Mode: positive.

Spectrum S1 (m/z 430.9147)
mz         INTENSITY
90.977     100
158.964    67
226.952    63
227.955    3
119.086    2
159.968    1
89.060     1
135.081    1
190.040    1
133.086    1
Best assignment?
Reads as salt cluster ion (C6H6O12Na7+). Estimated probability 0.84. Observed at 8.1 min.

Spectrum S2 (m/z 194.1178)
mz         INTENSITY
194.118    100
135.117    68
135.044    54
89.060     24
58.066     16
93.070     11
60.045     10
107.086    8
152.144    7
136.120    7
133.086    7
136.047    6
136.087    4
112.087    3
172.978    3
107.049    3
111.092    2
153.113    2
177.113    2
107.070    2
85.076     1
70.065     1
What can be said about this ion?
Best ion formula, uncertain: C11H16NO2+. Estimated probability 0.80. Observed at 8.2 min.
Annotated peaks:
58.066 = C3H8N+ loss of C8H8O2
60.045 = C2H6NO+ loss of C9H10O
93.070 = C7H9+ loss of C4H7NO2
107.086 = C8H11+ loss of C3H5NO2
135.044 = C8H7O2+ loss of C3H9N
135.117 = C10H15+ loss of CHNO2
194.118 = C11H16NO2+ precursor
Possible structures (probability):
30% (3-carboxyphenyl)methyl-trimethylazanium, C[N+](C)(C)Cc1cccc(C(=O)O)c1 as [M]+
17% (4-carboxyphenyl)methyl-trimethylazanium, C[N+](C)(C)Cc1ccc(C(=O)O)cc1 as [M]+
7% 1,3-Benzodioxolylbutanamine, CCC(N)Cc1ccc2c(c1)OCO2 as [M+H]+
46% something else

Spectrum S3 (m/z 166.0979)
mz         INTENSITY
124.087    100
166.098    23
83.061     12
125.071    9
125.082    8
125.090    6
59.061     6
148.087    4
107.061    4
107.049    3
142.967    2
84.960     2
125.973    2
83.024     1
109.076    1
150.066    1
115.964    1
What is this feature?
C8H12N3O+; most likely C8H11N3O as [M+H]+. No structure assigned. Estimated probability 0.89. Observed at 8.2 min.
Annotated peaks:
59.061 = C2H7N2+ loss of C6H5NO
83.061 = C4H7N2+ loss of C4H5NO
107.061 = C6H7N2+ loss of C2H5NO
124.087 = C6H10N3+ loss of C2H2O
125.071 = C6H9N2O+ loss of C2H3N
148.087 = C8H10N3+ loss of H2O
166.098 = C8H12N3O+ precursor
Possible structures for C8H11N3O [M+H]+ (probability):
9% N-(2,5-dimethylpyrimidin-4-yl)acetamide, CC(=O)Nc1nc(C)ncc1C (in silico)
4% CC(=O)Nc1cnc(C)nc1C (in silico)
4% CC(=O)Nc1nc(C)cnc1C (in silico)
83% something else

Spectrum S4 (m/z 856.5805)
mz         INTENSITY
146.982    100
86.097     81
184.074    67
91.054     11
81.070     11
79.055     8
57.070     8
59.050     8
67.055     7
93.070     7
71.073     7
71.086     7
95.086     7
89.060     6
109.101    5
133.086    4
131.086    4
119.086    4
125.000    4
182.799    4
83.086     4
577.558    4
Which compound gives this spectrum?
Probably PC 40:6, C48H84NO8P, as [M+Na]+. Estimated probability 0.89. Observed at 8.2 min.
Annotated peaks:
57.070 = C4H9+
59.050 = C3H7O+
67.055 = C5H7+
71.086 = C5H11+
79.055 = C6H7+
81.070 = C6H9+
86.097 = C5H12N+
91.054 = C7H7+
93.070 = C7H9+
95.086 = C7H11+
109.101 = C8H13+
131.086 = C10H11+
146.982 = C2H5NaO4P+

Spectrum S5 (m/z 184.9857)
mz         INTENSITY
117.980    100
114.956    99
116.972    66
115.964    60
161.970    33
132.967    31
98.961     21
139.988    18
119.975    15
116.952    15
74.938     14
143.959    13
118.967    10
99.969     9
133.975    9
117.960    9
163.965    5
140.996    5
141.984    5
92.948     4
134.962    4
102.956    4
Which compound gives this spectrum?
Reads as inorganic or metal-containing ion. Estimated probability 0.80. Observed at 8.2 min.

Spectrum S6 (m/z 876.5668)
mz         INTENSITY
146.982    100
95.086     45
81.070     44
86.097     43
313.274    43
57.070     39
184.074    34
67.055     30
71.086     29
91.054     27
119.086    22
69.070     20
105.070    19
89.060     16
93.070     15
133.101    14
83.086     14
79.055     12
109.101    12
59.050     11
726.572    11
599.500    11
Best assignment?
Fragments with one fitting formula: 133.101 C10H13+, 119.086 C9H11+, 109.101 C8H13+, 105.070 C8H9+, 95.086 C7H11+, 93.070 C7H9+, 91.054 C7H7+, 89.060 C4H9O2+, 86.097 C5H12N+, 83.086 C6H11+, 81.070 C6H9+, 79.055 C6H7+, 71.086 C5H11+, 69.070 C5H9+, 67.055 C5H7+, 59.050 C3H7O+, 57.070 C4H9+. Observed at 8.2 min.

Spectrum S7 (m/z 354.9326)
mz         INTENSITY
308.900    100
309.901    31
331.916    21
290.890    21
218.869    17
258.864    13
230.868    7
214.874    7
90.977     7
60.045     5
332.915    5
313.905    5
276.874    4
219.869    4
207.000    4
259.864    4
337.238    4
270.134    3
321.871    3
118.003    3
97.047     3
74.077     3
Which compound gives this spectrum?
Reads as inorganic or metal-containing ion. Estimated probability 0.80. Observed at 8.2 min.

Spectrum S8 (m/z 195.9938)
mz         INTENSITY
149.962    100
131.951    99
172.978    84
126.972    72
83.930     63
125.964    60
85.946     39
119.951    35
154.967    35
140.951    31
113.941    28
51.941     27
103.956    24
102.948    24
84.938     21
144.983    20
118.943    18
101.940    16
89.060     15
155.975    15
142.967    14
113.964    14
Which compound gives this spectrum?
Reads as inorganic or metal-containing ion. Estimated probability 0.80. Observed at 8.2 min.

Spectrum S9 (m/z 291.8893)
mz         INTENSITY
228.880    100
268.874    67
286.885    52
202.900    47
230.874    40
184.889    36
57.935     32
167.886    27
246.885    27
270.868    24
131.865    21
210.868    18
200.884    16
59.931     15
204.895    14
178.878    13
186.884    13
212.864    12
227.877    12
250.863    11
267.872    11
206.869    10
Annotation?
Reads as inorganic or metal-containing ion. Estimated probability 0.80. Observed at 8.2 min.

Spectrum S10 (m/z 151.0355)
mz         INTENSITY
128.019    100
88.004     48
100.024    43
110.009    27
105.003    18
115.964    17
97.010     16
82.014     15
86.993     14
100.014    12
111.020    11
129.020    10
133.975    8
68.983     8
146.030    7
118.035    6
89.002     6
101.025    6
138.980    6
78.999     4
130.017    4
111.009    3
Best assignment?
Reads as magnesium adduct ion (MgC5H7N2O2+). This scan alone may not settle the call. Estimated probability 0.77. Observed at 8.2 min.

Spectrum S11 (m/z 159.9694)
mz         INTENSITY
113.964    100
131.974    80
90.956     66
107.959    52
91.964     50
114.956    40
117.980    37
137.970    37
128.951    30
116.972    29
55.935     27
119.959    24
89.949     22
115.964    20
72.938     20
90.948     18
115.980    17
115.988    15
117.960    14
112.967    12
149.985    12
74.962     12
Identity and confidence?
Reads as inorganic or metal-containing ion. Estimated probability 0.80. Observed at 8.2 min.

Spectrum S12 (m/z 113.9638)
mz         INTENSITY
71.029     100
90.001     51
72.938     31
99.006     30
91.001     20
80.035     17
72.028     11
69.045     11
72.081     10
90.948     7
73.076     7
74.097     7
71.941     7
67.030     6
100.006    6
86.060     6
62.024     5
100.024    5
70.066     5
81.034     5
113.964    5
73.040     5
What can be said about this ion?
Not annotated. Observed at 8.2 min.

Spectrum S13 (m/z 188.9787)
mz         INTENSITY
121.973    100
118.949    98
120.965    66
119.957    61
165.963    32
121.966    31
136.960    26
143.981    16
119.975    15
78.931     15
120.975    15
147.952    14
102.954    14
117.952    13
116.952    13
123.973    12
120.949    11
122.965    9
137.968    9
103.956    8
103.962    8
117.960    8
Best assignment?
Reads as inorganic or metal-containing ion. Estimated probability 0.80. Observed at 8.3 min.

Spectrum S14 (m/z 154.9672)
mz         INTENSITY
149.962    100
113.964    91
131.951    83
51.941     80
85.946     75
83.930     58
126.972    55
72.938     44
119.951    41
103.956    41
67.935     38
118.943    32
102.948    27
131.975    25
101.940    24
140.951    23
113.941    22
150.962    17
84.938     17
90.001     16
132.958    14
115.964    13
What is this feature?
Reads as inorganic or metal-containing ion. Estimated probability 0.80. Observed at 8.3 min.

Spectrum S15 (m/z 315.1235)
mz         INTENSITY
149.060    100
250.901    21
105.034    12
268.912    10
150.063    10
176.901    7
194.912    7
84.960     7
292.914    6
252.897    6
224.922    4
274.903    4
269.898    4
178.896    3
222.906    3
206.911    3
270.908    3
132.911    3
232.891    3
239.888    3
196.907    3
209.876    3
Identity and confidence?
Likely Diethylene glycol dibenzoate, O=C(OCCOCCOC(=O)c1ccccc1)c1ccccc1 (C18H18O5, [M+H]+). Estimated probability 0.83. Observed at 8.3 min.
Annotated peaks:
105.034 = C7H5O+ benzoyl
149.060 = C9H9O2+ loss of C9H10O3
Possible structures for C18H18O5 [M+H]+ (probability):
83% Diethylene glycol dibenzoate, O=C(OCCOCCOC(=O)c1ccccc1)c1ccccc1
17% something else

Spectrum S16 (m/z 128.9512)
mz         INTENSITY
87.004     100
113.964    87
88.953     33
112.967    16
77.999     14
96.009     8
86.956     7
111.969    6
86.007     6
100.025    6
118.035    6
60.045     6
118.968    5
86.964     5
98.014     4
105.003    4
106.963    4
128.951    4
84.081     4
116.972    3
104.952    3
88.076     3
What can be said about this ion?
Best ion formula, uncertain: C2H3Cl2O2+. The call may need more than this one scan. Much of the strong signal is not assigned to this ion. Observed at 8.3 min.

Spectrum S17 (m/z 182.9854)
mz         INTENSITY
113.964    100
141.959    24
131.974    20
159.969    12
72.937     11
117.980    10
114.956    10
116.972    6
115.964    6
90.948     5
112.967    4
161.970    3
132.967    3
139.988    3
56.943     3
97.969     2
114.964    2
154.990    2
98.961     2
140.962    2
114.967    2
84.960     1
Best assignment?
Reads as inorganic or metal-containing ion. Estimated probability 0.80. Observed at 8.3 min.

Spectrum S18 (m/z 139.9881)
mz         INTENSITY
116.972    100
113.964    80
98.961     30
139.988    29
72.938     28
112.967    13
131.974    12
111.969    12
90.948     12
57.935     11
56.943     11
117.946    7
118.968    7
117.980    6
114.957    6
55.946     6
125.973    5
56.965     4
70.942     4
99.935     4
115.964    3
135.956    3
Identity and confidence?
Reads as inorganic or metal-containing ion. Estimated probability 0.80. Observed at 8.3 min.

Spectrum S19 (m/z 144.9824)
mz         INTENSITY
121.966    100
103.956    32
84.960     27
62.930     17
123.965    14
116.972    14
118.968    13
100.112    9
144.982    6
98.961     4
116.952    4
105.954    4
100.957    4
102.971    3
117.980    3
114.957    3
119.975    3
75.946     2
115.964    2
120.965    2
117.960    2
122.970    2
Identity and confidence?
Reads as inorganic or metal-containing ion. Estimated probability 0.80. Observed at 8.3 min.

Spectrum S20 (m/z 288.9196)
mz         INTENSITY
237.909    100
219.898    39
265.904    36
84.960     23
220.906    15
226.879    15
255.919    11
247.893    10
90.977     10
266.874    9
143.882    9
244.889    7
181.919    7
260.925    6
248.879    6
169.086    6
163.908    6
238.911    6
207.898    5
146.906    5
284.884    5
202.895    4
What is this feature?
Reads as inorganic or metal-containing ion. Estimated probability 0.80. Observed at 8.3 min.

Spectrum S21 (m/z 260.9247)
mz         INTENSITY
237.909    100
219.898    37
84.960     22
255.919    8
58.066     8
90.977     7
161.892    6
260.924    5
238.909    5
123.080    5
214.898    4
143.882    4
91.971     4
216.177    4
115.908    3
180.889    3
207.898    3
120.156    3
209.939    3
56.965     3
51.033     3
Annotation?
Reads as inorganic or metal-containing ion. Estimated probability 0.80. Observed at 8.4 min.

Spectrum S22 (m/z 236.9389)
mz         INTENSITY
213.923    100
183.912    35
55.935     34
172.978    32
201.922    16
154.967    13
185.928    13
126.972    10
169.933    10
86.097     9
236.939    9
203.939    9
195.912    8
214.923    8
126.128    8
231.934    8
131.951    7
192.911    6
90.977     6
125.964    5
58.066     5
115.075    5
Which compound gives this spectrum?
Reads as inorganic or metal-containing ion. Estimated probability 0.80. Observed at 8.4 min.

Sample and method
MS platform: Q Exactive
Sample: run type: blank; method: C18 positive mode DDA Q Exactive
Study: Maternal Infant Mouse Antibiotics
